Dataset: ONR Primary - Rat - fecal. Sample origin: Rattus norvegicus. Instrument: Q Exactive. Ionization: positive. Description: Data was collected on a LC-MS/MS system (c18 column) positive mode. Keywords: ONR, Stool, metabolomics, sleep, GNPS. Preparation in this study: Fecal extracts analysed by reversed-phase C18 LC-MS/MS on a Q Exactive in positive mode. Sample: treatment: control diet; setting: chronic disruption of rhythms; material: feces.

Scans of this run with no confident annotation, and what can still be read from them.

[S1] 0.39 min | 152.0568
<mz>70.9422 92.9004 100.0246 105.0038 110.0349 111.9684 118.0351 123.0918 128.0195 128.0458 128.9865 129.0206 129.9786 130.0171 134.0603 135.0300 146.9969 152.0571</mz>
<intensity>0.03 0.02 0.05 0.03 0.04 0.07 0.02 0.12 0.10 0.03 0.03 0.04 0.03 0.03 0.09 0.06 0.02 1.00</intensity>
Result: Neutral losses: NH3 to 135.0300. Composition C5H6N5O+; not identified further.

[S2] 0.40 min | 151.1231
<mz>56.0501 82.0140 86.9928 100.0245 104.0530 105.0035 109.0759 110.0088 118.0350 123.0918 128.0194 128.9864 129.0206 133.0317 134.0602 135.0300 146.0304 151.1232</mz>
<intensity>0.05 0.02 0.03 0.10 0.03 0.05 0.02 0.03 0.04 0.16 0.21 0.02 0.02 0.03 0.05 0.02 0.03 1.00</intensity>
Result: Neutral losses: C2H4 to 123.0918. Composition C9H15N2+; not identified further. This scan alone may not settle the call.

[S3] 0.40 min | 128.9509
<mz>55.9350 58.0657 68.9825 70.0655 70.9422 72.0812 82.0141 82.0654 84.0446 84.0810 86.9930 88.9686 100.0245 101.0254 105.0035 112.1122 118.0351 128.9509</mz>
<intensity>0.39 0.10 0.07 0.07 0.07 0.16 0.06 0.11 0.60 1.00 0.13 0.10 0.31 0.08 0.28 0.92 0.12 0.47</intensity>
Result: No formula scored well. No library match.

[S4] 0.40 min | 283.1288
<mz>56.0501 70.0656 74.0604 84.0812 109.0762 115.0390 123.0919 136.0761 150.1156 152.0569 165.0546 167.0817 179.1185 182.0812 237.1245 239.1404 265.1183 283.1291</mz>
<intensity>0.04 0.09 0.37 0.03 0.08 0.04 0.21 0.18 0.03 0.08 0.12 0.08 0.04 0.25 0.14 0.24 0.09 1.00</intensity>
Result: Neutral losses: H2O to 265.1183, CO2 to 239.1404, CH2O2 to 237.1245. Assigned ions: 182.0812 C9H12NO3+, 74.0604 C3H8NO+. Likely Thr-Tyr, CC(O)C(N)C(=O)NC(Cc1ccc(O)cc1)C(=O)O or a close isomer (C13H18N2O5, [M+H]+). Likely class: Carboxylic acids and derivatives. Confidence 0.74.
Chance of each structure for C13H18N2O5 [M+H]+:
  Thr-Tyr, CC(O)C(N)C(=O)NC(Cc1ccc(O)cc1)C(=O)O (0.74)
  something else (0.26)

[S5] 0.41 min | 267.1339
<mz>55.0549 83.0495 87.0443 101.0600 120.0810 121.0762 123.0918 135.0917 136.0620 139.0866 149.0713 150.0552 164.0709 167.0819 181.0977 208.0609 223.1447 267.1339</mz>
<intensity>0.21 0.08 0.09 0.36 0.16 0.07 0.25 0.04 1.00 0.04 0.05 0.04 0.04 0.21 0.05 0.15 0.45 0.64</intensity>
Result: Neutral losses: CO2 to 223.1447, C3H9N to 208.0609. Best ion formula, uncertain: C13H19N2O4+. This ion alone may not settle the call. Confidence 0.88.

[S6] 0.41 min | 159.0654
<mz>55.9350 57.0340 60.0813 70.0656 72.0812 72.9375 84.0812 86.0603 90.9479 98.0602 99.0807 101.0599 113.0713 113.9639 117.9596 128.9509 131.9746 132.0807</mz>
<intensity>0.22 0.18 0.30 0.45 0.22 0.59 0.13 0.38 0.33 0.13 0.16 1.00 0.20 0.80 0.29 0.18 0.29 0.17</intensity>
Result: By mass alone: 113.0713 C5H9N2O+, 101.0599 C5H9O2+, 99.0807 C6H11O+, 86.0603 C4H8NO+, 57.0340 C3H5O+. No formula scored well. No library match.

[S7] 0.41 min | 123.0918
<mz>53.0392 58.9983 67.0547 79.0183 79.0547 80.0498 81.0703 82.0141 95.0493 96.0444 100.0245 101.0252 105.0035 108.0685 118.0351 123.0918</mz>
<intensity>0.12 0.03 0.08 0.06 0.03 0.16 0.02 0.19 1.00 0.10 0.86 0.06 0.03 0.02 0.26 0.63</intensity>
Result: Best ion formula, uncertain: C7H11N2+. This scan alone may not settle the call.

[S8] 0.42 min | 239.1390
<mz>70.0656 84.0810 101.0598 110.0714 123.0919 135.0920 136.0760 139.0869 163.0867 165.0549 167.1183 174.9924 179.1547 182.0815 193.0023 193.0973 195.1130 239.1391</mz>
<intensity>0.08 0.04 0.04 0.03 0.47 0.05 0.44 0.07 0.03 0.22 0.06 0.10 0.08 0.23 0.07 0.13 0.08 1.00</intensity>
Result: Neutral losses: C2H6O to 193.0973. Likely formula C12H18N2O3 ([M+H]+, ion C12H19N2O3+). Confidence 0.83.
Chance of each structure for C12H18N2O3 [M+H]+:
  NCCCNC(Cc1ccc(O)cc1)C(=O)O (0.38)
  something else (0.62)

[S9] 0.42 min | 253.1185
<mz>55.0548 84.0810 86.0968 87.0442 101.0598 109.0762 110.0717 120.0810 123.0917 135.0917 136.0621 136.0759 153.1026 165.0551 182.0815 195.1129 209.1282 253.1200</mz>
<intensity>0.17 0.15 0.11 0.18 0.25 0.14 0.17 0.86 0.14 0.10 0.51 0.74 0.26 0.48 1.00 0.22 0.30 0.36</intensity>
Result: Neutral losses: CO2 to 209.1282. Fragments: 182.0815 C9H12NO3+, 136.0759 C8H10NO+, 120.0810 C8H10N+. Likely formula C12H16N2O4 ([M+H]+, ion C12H17N2O4+). Confidence 0.89.
Chance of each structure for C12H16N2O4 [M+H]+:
  CC(N)C(=O)NC(Cc1ccc(O)cc1)C(=O)O (0.30)
  H-Beta-Ala-Tyr-OH, NCCC(=O)NC(Cc1ccc(O)cc1)C(=O)O (0.09)
  CNCC(=O)NC(Cc1ccc(O)cc1)C(=O)O (0.06)
  something else (0.55)

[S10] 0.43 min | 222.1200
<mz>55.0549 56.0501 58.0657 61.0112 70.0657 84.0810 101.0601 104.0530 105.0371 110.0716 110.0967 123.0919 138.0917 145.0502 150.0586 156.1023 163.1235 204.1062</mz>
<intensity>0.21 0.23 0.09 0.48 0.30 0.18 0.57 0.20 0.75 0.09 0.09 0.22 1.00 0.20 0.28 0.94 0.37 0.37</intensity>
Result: By mass alone: 163.1235 C10H15N2+, 156.1023 C8H14NO2+, 138.0917 C8H12NO+, 101.0601 C5H9O2+, 70.0657 C4H8N+. Commonly read as 70.0657 (proline immonium), though other structures fit. No formula scored well. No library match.

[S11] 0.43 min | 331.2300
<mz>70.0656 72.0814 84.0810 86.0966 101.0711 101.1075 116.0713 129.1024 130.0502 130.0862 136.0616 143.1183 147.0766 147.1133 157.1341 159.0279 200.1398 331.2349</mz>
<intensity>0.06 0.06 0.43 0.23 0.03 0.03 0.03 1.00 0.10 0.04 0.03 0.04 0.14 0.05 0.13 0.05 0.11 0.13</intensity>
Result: By mass alone: 130.0502 C5H8NO3+, 129.1024 C6H13N2O+, 86.0966 C5H12N+, 84.0810 C5H10N+, 72.0814 C4H10N+. Commonly read as 86.0966 (leucine or isoleucine immonium), 84.0810 (lysine or pipecolate immonium), though other structures fit. No formula scored well. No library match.

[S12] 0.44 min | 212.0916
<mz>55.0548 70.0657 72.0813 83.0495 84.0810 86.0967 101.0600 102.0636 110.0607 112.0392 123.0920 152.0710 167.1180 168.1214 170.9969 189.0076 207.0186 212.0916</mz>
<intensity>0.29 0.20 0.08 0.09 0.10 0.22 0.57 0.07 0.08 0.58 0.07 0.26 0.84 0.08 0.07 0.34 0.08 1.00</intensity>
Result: Neutral losses: C2H4O2 to 152.0710, C5H7NO3 to 83.0495. Likely formula C10H13NO4 ([M+H]+, ion C10H14NO4+). Confidence 0.81.

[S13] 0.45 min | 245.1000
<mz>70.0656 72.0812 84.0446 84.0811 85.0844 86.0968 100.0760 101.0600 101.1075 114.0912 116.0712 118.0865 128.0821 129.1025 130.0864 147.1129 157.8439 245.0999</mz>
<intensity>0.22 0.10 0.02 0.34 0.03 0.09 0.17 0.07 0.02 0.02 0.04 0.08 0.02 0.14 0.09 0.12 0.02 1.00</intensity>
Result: By mass alone: 129.1025 C6H13N2O+, 100.0760 C5H10NO+, 84.0811 C5H10N+, 72.0812 C4H10N+, 70.0656 C4H8N+. Commonly read as 84.0811 (lysine or pipecolate immonium), 70.0656 (proline immonium), though other structures fit. No formula scored well. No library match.

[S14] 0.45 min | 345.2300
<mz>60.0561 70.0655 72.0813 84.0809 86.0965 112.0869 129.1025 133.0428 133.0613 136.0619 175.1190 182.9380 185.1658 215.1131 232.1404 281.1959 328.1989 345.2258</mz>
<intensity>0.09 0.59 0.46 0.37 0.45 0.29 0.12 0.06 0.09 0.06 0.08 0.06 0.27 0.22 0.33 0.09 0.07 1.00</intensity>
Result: By mass alone: 112.0869 C5H10N3+, 86.0965 C5H12N+, 84.0809 C5H10N+, 72.0813 C4H10N+, 70.0655 C4H8N+. Commonly read as 86.0965 (leucine or isoleucine immonium), 84.0809 (lysine or pipecolate immonium), 70.0655 (proline immonium), though other structures fit. No formula scored well. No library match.

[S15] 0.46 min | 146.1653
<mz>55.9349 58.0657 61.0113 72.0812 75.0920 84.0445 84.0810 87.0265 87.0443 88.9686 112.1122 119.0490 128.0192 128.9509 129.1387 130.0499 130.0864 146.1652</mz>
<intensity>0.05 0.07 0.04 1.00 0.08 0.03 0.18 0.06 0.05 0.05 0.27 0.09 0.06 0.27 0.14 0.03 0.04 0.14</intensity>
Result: Neutral losses: NH3 to 129.1387. [M+H]+ of C7H19N3, probably spermidine, NCCCCNCCCN. Likely class: Organonitrogen compounds. Confidence 0.88.
Chance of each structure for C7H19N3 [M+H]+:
  spermidine, NCCCCNCCCN (0.88)
  something else (0.12)

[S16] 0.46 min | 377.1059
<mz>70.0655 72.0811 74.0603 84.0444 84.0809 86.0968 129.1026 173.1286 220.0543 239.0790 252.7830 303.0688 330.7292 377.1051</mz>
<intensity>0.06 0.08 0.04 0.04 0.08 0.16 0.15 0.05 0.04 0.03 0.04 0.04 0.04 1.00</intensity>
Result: By mass alone: 129.1026 C6H13N2O+, 86.0968 C5H12N+, 84.0809 C5H10N+, 72.0811 C4H10N+, 70.0655 C4H8N+. Commonly read as 86.0968 (leucine or isoleucine immonium), 84.0809 (lysine or pipecolate immonium), 70.0655 (proline immonium), though other structures fit. No formula scored well. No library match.

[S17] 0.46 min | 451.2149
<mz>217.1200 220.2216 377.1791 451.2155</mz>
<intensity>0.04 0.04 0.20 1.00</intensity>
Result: Best ion formula, uncertain: C25H28FN4O3+. Confidence 0.51.

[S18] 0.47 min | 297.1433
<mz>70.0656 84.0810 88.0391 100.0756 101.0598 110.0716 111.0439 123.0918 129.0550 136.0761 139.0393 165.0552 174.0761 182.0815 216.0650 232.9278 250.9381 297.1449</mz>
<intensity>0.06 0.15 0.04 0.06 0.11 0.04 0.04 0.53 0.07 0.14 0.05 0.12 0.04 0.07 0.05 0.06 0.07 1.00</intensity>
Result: By mass alone: 136.0761 C8H10NO+, 129.0550 C6H9O3+, 123.0918 C7H11N2+, 101.0598 C5H9O2+, 84.0810 C5H10N+. Commonly read as 136.0761 (tyrosine immonium), 84.0810 (lysine or pipecolate immonium), though other structures fit. Formula candidates: C14H21N2O5+, score 0.10. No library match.

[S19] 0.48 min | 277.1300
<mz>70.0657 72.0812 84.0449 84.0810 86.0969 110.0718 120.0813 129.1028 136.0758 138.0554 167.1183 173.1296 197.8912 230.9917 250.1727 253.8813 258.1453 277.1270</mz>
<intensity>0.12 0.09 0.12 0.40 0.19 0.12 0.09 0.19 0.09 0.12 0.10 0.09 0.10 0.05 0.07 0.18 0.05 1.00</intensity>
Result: By mass alone: 138.0554 C7H8NO2+, 129.1028 C6H13N2O+, 86.0969 C5H12N+, 84.0810 C5H10N+, 70.0657 C4H8N+. Commonly read as 86.0969 (leucine or isoleucine immonium), 84.0810 (lysine or pipecolate immonium), 70.0657 (proline immonium), though other structures fit. Formula candidates: C13H17N4O3+, score 0.25. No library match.

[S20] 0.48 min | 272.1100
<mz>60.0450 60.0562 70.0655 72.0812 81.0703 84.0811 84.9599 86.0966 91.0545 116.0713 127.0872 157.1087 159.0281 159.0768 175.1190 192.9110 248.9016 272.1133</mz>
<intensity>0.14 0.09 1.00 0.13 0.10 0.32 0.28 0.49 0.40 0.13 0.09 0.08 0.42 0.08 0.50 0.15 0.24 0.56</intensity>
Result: By mass alone: 91.0545 C7H7+, 86.0966 C5H12N+, 84.0811 C5H10N+, 70.0655 C4H8N+, 60.0450 C2H6NO+. Commonly read as 91.0545 (benzyl or tropylium), 86.0966 (leucine or isoleucine immonium), 84.0811 (lysine or pipecolate immonium), though other structures fit. No formula scored well. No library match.

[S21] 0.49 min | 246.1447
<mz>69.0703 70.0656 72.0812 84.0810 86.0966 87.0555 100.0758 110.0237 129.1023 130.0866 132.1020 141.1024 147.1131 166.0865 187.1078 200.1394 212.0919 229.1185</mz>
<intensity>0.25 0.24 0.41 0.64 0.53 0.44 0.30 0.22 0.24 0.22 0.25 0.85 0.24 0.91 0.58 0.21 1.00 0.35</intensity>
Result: Neutral losses: NH3 to 229.1185, CH2O2 to 200.1394. Main product ions: 166.0865 C9H12NO2+, 141.1024 C7H13N2O+, 84.0810 C5H10N+. Likely formula C10H19N3O4 ([M+H]+, ion C10H20N3O4+). Likely class: Carboxylic acids and derivatives. Confidence 0.95.
Chance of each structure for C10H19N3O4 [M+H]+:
  Asparaginyl-Isoleucine, CCC(C)C(NC(=O)C(N)CC(N)=O)C(=O)O (0.18)
  Asn-Leu, CC(C)CC(NC(=O)C(N)CC(N)=O)C(=O)O (0.04)
  something else (0.78)

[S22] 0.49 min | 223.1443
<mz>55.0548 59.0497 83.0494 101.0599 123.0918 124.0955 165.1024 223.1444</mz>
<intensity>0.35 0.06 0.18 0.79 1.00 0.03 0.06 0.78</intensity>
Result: Fragment formulas: 123.0918 C7H11N2+, 101.0599 C5H9O2+, 55.0548 C4H7+. Best ion formula, uncertain: C12H19N2O2+. Confidence 0.84.

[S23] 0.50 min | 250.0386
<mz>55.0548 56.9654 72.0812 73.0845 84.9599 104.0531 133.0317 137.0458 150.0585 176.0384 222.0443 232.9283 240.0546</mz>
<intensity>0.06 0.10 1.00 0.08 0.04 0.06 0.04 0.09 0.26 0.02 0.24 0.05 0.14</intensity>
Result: Neutral losses: CO to 222.0443. Formula candidates: C8H12NO6S+, score 0.65. Top candidate: [M+H]+ of C8H11NO6S. If C8H12NO6S+: assigned ions: 150.0585 C5H12NO2S+, 72.0812 C4H10N+. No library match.

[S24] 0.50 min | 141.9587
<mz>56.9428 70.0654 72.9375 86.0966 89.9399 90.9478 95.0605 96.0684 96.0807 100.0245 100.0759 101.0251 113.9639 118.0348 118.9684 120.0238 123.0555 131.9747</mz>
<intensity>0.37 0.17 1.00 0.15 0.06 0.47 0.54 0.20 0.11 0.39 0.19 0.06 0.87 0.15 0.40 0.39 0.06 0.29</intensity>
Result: Reads as inorganic or metal-containing ion. Confidence 0.80.

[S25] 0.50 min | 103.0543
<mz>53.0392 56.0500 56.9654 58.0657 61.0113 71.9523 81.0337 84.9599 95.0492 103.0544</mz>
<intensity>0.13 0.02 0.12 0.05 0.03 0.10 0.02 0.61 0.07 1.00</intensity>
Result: Composition C8H7+; not identified further. This scan alone may not settle the call.
